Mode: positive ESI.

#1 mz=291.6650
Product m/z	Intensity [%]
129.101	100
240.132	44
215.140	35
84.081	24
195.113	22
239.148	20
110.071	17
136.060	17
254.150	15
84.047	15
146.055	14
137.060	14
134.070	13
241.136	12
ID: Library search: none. No formula scored well. Low-mass fragments fit 84.081 C5H10N+. Elutes at 125 s.

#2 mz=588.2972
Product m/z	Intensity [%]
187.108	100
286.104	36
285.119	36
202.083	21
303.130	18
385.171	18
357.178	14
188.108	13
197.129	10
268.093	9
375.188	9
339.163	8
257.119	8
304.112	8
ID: Ion formula probably C24H42N7O10+. Elutes at 128 s.
Peak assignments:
  187.108 C8H15N2O3+
  197.129 C10H17N2O2+

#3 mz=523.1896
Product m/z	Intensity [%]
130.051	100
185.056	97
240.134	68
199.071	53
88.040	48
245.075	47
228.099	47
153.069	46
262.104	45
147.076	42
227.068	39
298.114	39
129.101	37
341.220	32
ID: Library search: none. Ranked ion formulas (unconfirmed): C19H31N4O13+ 0.10. Low-mass fragments fit 88.040 C3H6NO2+. Elutes at 139 s.

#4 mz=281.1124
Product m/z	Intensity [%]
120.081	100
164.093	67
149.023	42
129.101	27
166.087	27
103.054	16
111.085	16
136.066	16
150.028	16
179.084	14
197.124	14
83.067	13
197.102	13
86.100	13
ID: Tentatively Asp-Phe, NC(CC(=O)O)C(=O)NC(Cc1ccccc1)C(=O)O or a related isomer (C13H16N2O5, [M+H]+). A better scan would help confirm this. Elutes at 140 s.
Peak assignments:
  103.054 C8H7+
  120.081 C8H10N+
  129.101 C6H13N2O+
  149.023 C8H5O3+
  166.087 C9H12NO2+
Structure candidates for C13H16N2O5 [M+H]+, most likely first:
  27% H-phe-asp-oh, NC(Cc1ccccc1)C(=O)NC(CC(=O)O)C(=O)O
  8% Asp-Phe, NC(CC(=O)O)C(=O)NC(Cc1ccccc1)C(=O)O
  65% not listed

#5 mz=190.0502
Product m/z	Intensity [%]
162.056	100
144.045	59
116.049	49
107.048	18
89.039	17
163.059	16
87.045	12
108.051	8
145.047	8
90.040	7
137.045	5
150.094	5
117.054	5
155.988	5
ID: [M+H]+ of C10H7NO3, probably Kynurenic acid, O=C(O)c1cc(=O)c2ccccc2[nH]1. Likely class: Quinolines and derivatives. Elutes at 148 s.
Peak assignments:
  89.039 C7H5+
  107.048 C7H7O+ (loss of C3HNO2)
  116.049 C8H6N+ (loss of C2H2O3)
  144.045 C9H6NO+ (loss of CH2O2)
  162.056 C9H8NO2+ (loss of CO)
Structure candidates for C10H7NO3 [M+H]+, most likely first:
  83% Kynurenic acid, O=C(O)c1cc(=O)c2ccccc2[nH]1
  17% not listed

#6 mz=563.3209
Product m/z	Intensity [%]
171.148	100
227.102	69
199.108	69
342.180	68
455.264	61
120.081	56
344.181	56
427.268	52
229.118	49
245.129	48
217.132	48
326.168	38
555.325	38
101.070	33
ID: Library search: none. No formula scored well. Low-mass fragments fit 101.070 C4H9N2O+. Elutes at 245 s.

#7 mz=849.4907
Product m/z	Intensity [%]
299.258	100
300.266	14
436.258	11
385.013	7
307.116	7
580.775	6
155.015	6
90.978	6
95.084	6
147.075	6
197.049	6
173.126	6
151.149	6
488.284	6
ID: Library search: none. No formula scored well. Low-mass fragments fit 151.149 C11H19+, 147.075 C5H11N2O3+. Elutes at 324 s.

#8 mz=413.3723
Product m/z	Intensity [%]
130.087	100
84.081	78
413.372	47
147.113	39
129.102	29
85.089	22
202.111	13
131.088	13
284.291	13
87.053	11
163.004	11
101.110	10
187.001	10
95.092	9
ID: Tentatively Lys-C18:0, CCCCCCCCCCCCCCCCCC(=O)NC(CCCCN)C(=O)O or a related isomer (C24H48N2O3, [M+H]+). Likely class: Carboxylic acids and derivatives. Elutes at 410 s.
Peak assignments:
  84.081 C5H10N+
  129.102 C6H13N2O+
  130.087 C6H12NO2+
  147.113 C6H15N2O2+
  413.372 C24H49N2O3+ precursor
Structure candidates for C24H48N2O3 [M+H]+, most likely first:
  20% Lys-C18:0, CCCCCCCCCCCCCCCCCC(=O)NC(CCCCN)C(=O)O
  17% 2-amino-6-(octadecanoylamino)hexanoic acid, CCCCCCCCCCCCCCCCCC(=O)NCCCCC(N)C(=O)O
  63% not listed

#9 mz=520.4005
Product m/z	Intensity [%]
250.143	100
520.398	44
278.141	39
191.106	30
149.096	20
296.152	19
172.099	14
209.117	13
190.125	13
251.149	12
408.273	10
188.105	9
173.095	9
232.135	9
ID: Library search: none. Ranked ion formulas (unconfirmed): C31H54NO5+ 0.55. Under C31H54NO5+: fragment formulas: 408.273 C23H38NO5+, 296.152 C15H22NO5+, 278.141 C15H20NO4+, 250.143 C14H20NO3+, 232.135 C14H18NO2+, 209.117 C12H17O3+, 191.106 C12H15O2+, 190.125 C12H16NO+, 188.105 C12H14NO+, 173.095 C12H13O+, 149.096 C10H13O+. Elutes at 595 s.

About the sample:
Source given for the study: environmental samples
MS platform: maXis
Preparation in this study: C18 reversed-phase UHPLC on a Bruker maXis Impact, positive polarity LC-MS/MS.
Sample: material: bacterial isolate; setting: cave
Title: Cave Bacteria Metabolic Profiling
